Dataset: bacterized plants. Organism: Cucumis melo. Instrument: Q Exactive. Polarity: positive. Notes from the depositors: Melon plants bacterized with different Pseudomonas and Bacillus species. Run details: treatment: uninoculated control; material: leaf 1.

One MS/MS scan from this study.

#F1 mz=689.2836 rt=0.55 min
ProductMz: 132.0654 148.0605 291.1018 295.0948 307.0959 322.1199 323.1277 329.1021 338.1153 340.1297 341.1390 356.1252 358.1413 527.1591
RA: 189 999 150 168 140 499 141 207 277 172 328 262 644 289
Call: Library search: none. No confident formula. Fragments with one fitting formula: 132.0654 C5H10NO3+.
